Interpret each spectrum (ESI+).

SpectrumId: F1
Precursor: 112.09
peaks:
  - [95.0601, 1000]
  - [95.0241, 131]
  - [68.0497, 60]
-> Unassigned. RT 10.3 min.

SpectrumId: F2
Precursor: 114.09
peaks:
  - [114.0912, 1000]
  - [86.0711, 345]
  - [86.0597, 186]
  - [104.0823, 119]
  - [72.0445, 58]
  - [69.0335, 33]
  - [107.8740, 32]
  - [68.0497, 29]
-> Fragments with one fitting formula: 86.0711 C3H8N3+, 86.0597 C4H8NO+, 72.0445 C3H6NO+, 69.0335 C4H5O+, 68.0497 C4H6N+. RT 10.3 min.

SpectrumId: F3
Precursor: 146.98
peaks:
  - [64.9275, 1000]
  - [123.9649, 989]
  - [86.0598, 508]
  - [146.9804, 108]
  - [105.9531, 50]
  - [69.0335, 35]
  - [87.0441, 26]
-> Likely inorganic or metal-containing ion. RT 10.4 min.

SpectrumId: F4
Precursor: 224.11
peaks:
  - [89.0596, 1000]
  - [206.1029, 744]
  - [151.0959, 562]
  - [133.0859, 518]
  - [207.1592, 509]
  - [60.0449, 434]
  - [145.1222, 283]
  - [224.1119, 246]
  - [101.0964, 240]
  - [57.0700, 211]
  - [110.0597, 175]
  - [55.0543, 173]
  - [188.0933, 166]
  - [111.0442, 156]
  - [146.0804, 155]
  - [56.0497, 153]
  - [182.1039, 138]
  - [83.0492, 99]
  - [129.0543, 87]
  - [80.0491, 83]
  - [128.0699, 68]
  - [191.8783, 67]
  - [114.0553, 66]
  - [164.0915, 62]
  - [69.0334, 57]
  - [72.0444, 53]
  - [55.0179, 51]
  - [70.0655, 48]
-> Fragments with one fitting formula: 110.0597 C6H8NO+, 83.0492 C5H7O+, 80.0491 C5H6N+, 72.0444 C3H6NO+, 69.0334 C4H5O+, 60.0449 C2H6NO+, 57.0700 C4H9+, 56.0497 C3H6N+, 55.0543 C4H7+, 55.0179 C3H3O+. RT 10.3 min.

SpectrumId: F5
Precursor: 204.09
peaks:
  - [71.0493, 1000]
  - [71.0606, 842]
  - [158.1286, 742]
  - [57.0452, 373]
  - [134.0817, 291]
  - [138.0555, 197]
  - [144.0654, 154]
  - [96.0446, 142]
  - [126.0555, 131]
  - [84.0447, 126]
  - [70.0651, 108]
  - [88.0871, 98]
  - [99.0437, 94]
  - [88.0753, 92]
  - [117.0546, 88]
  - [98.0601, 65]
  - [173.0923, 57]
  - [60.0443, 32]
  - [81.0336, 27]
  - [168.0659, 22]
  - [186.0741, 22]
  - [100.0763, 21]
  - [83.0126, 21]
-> Fragments with one fitting formula: 138.0555 C7H8NO2+, 98.0601 C5H8NO+, 96.0446 C5H6NO+, 88.0871 C3H10N3+, 88.0753 C4H10NO+, 84.0447 C4H6NO+, 71.0606 C3H7N2+, 71.0493 C4H7O+, 70.0651 C4H8N+, 57.0452 C2H5N2+. RT 10.3 min.

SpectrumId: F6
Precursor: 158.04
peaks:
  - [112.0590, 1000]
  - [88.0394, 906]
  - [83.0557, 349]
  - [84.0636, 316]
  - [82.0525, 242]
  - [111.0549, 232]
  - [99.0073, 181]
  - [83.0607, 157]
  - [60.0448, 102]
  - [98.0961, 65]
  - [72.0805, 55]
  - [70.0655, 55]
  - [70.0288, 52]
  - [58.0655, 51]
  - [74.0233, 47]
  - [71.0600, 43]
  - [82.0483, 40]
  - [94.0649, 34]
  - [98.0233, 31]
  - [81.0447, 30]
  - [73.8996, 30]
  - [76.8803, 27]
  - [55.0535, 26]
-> Fragments with one fitting formula: 83.0607 C4H7N2+, 70.0655 C4H8N+, 70.0288 C3H4NO+, 58.0655 C3H8N+. RT 10.3 min.

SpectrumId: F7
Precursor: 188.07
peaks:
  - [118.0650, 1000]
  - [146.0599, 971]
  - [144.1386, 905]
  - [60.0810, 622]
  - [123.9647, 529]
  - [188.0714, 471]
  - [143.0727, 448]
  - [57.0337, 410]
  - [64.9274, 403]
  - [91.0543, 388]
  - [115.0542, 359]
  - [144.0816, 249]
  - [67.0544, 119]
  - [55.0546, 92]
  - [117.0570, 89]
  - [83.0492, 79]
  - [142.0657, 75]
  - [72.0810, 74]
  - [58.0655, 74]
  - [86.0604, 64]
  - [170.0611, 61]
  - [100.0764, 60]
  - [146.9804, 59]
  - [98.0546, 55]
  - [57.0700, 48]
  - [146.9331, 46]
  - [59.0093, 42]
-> Fragments with one fitting formula: 142.0657 C10H8N+, 118.0650 C8H8N+, 115.0542 C9H7+, 91.0543 C7H7+, 86.0604 C4H8NO+, 83.0492 C5H7O+, 67.0544 C5H7+, 60.0810 C3H10N+, 58.0655 C3H8N+, 57.0337 C3H5O+, 55.0546 C4H7+. Often a marker: 91.0543 (benzyl or tropylium); isomers are possible. RT 10.3 min.

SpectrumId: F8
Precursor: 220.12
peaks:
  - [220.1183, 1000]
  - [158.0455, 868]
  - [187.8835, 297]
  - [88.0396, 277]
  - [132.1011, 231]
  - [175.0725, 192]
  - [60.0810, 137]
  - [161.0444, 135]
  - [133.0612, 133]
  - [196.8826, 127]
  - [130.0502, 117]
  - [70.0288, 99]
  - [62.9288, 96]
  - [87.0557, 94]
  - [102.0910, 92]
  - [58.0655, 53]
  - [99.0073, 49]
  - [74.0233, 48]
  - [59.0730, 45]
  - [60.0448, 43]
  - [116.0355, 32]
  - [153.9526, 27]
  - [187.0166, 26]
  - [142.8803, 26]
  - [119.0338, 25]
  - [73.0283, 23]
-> Fragments with one fitting formula: 130.0502 C5H8NO3+, 102.0910 C5H12NO+, 88.0396 C3H6NO2+, 87.0557 C3H7N2O+, 70.0288 C3H4NO+, 60.0810 C3H10N+, 58.0655 C3H8N+. RT 10.4 min.

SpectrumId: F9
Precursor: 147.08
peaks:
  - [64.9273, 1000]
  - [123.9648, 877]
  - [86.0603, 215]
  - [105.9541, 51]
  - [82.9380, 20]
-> Likely inorganic or metal-containing ion. RT 10.4 min.

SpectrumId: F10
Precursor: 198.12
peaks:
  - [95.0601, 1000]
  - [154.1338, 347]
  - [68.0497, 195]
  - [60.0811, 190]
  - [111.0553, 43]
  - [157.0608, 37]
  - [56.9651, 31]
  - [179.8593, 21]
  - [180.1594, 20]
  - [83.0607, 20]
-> Fragments with one fitting formula: 60.0811 C3H10N+. RT 10.4 min.

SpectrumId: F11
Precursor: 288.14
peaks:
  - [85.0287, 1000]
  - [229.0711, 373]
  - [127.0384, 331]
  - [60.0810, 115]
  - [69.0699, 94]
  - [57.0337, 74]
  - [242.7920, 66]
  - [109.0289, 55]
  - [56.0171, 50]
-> Fragments with one fitting formula: 109.0289 C6H5O2+, 85.0287 C4H5O2+, 69.0699 C5H9+, 60.0810 C3H10N+, 57.0337 C3H5O+. Often a marker: 85.0287 (the acylcarnitine marker); isomers are possible. RT 10.4 min.

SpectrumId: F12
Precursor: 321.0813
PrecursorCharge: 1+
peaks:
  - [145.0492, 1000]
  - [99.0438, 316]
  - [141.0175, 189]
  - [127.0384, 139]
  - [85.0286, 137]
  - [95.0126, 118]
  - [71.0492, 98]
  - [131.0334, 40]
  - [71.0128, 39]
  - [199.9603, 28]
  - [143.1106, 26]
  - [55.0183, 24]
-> Fragments with one fitting formula: 99.0438 C5H7O2+, 95.0126 C5H3O2+, 85.0286 C4H5O2+, 71.0492 C4H7O+. RT 10.3 min.

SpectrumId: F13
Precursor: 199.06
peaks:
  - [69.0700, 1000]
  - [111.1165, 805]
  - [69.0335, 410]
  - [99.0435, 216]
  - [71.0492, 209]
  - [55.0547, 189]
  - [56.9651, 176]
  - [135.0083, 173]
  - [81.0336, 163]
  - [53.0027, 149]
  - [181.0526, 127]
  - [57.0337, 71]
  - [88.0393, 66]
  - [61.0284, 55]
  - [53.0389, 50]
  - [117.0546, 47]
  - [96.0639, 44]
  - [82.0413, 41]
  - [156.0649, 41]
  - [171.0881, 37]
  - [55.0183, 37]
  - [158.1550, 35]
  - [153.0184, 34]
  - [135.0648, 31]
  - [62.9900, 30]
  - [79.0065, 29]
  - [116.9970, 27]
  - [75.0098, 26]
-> Fragments with one fitting formula: 88.0393 C3H6NO2+, 81.0336 C5H5O+, 71.0492 C4H7O+, 69.0700 C5H9+, 69.0335 C4H5O+, 61.0284 C2H5O2+, 57.0337 C3H5O+, 55.0547 C4H7+. RT 10.3 min.

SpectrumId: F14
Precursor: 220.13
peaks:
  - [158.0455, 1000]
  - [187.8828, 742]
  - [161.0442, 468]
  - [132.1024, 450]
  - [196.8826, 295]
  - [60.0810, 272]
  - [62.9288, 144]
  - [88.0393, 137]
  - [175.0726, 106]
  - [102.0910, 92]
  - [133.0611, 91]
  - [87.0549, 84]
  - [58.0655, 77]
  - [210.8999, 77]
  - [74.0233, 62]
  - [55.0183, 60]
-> Fragments with one fitting formula: 132.1024 C6H14NO2+, 102.0910 C5H12NO+, 88.0393 C3H6NO2+, 87.0549 C3H7N2O+, 74.0233 C2H4NO2+, 60.0810 C3H10N+, 58.0655 C3H8N+, 55.0183 C3H3O+. RT 10.3 min.

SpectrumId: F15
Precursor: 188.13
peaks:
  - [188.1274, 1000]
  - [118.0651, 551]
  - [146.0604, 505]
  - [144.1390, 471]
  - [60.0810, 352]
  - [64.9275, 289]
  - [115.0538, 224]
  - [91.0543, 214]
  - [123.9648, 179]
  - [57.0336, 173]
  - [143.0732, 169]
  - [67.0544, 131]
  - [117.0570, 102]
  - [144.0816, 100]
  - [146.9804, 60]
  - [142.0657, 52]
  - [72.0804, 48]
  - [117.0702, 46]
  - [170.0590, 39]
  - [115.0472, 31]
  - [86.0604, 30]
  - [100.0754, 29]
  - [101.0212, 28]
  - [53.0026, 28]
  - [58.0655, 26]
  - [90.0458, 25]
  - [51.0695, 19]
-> Fragments with one fitting formula: 118.0651 C8H8N+, 117.0702 C9H9+, 115.0538 C9H7+, 86.0604 C4H8NO+, 67.0544 C5H7+, 60.0810 C3H10N+, 57.0336 C3H5O+. RT 10.3 min.

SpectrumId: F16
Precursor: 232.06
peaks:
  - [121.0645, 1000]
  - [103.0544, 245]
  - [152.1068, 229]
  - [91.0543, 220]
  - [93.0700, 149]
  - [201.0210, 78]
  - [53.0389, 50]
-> Fragments with one fitting formula: 121.0645 C8H9O+, 103.0544 C8H7+, 93.0700 C7H9+, 91.0543 C7H7+, 53.0389 C4H5+. Often a marker: 91.0543 (benzyl or tropylium); isomers are possible. RT 10.4 min.

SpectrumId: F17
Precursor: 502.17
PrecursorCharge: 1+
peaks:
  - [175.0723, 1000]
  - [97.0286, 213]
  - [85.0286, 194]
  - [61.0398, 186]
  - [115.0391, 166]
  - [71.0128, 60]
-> Fragments with one fitting formula: 115.0391 C5H7O3+, 97.0286 C5H5O2+, 85.0286 C4H5O2+, 71.0128 C3H3O2+. RT 10.3 min.

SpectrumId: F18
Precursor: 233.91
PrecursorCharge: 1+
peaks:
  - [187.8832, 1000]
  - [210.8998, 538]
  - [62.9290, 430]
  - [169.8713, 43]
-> Likely inorganic or metal-containing ion. RT 10.3 min.

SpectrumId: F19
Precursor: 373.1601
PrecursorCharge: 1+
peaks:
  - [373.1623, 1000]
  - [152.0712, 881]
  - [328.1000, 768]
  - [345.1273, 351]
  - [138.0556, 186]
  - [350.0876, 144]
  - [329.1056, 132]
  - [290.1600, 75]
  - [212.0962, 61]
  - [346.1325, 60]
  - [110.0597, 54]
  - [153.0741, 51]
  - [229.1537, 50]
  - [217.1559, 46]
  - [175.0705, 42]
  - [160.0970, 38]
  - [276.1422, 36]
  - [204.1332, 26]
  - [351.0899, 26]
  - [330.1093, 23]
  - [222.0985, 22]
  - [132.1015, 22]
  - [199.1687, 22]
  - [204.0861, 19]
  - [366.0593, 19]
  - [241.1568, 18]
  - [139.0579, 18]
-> Fragments with one fitting formula: 152.0712 C8H10NO2+, 110.0597 C6H8NO+. RT 10.3 min.

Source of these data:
Organism or sample type: Homo sapiens
Mass spectrometer: Q Exactive
Study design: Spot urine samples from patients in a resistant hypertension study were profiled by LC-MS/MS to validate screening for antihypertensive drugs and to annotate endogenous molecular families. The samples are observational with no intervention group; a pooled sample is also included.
Smoking: NonSmoker
Clinical group: resistant hypertension patients
Method: pHILIC, Q Exactive, positive mode MS/MS
Material: urine
Extract: chloroform/methanol/water (1:3:1)
Project: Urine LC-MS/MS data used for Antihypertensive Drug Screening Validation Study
